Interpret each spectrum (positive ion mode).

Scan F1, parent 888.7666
major, above 50% of base peak | 577.5182 [C37H69O4+]
moderate, 15-50% | 853.7312 [C55H97O6+] 871.7385 [C55H99O7+]
minor, below 15% | 88.1119 184.0737 262.2547 549.4818 573.4900 [C37H65O4+] 575.5099 584.5727 589.4844 [C37H65O5+] 597.4894 599.5027 [C39H67O4+] 601.5128 603.5444 615.4991 [C39H67O5+] 835.7214 870.8267
Interpretation: Best ion formula, uncertain: C55H102NO7+. Retention time: 10.0 min.

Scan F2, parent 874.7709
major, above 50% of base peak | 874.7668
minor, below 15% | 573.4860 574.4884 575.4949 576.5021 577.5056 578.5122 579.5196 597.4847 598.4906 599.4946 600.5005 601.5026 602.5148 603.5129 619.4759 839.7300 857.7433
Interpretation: Neutral losses: NH3 to 857.7433, H2O + NH3 to 839.7300. Retention time: 10.0 min.

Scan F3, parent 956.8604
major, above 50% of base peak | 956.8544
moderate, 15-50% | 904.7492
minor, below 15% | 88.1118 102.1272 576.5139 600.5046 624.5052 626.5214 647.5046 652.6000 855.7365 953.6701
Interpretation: Best ion formula, uncertain: C61H114NO6+. A better scan would help confirm this. Retention time: 10.3 min.

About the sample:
Sample origin: Homo sapiens
Study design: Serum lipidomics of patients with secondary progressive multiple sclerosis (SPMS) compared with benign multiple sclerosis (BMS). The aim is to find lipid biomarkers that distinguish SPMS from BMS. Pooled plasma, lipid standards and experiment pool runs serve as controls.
Preparation in this study: Serum lipid extraction.
Clinical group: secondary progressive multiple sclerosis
Method: LC-QTOF positive mode
Material: serum
Data set: Metabolomics Workbench ST000688 - GNPS - Biomarkers for different types of Multiple Scelerosis (MS) (BMS vs SPMS lipidomics)
